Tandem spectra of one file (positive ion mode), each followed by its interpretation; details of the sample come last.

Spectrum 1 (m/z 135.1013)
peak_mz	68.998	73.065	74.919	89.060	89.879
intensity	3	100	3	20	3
Likely 2-(2-Ethoxyethoxy)ethanol, CCOCCOCCO (C6H14O3, [M+H]+). A better scan would help confirm this. It comes off at 2.5 min.
Ranked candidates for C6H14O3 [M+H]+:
- 0.76 2-(2-Ethoxyethoxy)ethanol, CCOCCOCCO
- 0.24 none of these
Assigned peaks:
- 73.065 C4H9O+ (*CCOCC)
- 89.060 C4H9O2+ loss of C2H6O

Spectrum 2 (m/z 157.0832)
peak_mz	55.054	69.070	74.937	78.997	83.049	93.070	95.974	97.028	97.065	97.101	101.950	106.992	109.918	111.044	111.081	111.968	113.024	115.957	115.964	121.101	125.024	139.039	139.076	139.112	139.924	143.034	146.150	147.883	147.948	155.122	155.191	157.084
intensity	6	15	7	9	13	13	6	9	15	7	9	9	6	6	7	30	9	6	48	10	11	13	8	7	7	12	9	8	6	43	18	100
Ion formula probably C6H14NaO3+. A better scan would help confirm this. It comes off at 2.5 min.

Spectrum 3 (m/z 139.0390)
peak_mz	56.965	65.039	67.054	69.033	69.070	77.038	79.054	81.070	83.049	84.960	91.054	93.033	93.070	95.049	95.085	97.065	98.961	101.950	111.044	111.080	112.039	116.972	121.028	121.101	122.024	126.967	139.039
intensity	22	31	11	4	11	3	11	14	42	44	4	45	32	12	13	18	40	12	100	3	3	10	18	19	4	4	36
Ion C7H7O3+, likely [M+H]+ of C7H6O3; structure open. It comes off at 2.5 min.
Assigned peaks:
- 65.039 C5H5+ loss of C2H2O3
- 67.054 C5H7+ loss of C2O3
- 69.033 C4H5O+ loss of C3H2O2
- 83.049 C5H7O+ loss of C2O2
- 93.033 C6H5O+ loss of CH2O2
- 95.049 C6H7O+ loss of CO2
- 111.044 C6H7O2+ loss of CO
- 121.028 C7H5O2+ loss of H2O
- 139.039 precursor

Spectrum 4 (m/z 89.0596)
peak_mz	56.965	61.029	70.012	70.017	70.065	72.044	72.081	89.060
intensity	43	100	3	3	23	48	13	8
Neutral losses: C2H4 to 61.029. Fragments with one fitting formula: 61.029 C2H5O2+. It comes off at 2.5 min.

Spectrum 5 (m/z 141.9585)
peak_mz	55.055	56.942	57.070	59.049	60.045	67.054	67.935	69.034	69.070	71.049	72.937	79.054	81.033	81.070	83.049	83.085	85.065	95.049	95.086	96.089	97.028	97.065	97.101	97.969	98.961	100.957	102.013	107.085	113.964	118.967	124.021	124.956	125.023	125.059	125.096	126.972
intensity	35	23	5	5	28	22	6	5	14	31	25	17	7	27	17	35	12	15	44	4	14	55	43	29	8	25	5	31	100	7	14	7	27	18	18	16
Likely iron adduct ion: FeC3H4NO2+. It comes off at 2.5 min.

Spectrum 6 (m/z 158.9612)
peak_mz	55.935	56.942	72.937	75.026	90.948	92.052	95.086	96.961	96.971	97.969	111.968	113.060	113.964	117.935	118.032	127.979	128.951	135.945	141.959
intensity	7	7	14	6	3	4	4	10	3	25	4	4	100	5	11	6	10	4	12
Likely inorganic or metal-containing ion. It comes off at 2.6 min.

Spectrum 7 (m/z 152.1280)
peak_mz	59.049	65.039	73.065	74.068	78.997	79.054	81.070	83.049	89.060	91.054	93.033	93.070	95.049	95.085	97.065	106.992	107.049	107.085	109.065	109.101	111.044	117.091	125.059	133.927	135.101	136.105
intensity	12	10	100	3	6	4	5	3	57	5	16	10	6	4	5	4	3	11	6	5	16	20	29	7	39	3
[M+NH4]+ of C6H14O3; best candidate, uncertain: 2-(2-Ethoxyethoxy)ethanol, CCOCCOCCO. It comes off at 2.6 min.
Ranked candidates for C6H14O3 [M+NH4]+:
- 0.54 2-(2-Ethoxyethoxy)ethanol, CCOCCOCCO
- 0.46 none of these
Assigned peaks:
- 59.049 C3H7O+ loss of C3H11NO2
- 65.039 C5H5+ loss of CH13NO3
- 73.065 C4H9O+ loss of C2H9NO2
- 81.070 C6H9+ loss of H9NO3
- 89.060 C4H9O2+ loss of C2H9NO
- 117.091 C6H13O2+ loss of H2O + NH3
- 135.101 C6H15O3+ loss of NH3

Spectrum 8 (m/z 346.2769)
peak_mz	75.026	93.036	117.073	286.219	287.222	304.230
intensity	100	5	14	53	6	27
Tentative formulas, best first: C19H40NO2S+ 0.55. Top candidate: [M+H]+ of C19H39NO2S. If C19H40NO2S+: assigned ions: 304.230 C16H34NO2S+, 286.219 C16H32NOS+, 117.073 C6H13S+, 93.036 C3H9OS+, 75.026 C3H7S+. Neutral losses: C3H6 to 304.230. It comes off at 2.6 min.

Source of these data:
The study covers: Aspergillaceae sp., Meruliaceae sp.
Acquired on: Q Exactive Plus
Preparation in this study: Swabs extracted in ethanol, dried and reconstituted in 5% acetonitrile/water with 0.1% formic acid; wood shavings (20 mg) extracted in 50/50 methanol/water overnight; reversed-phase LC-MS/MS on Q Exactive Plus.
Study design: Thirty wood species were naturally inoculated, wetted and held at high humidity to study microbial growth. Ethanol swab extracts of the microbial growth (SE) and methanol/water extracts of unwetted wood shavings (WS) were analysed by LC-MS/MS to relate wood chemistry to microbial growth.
Sample: extract: 50/50 methanol/water; material: unwetted wood shavings
Study: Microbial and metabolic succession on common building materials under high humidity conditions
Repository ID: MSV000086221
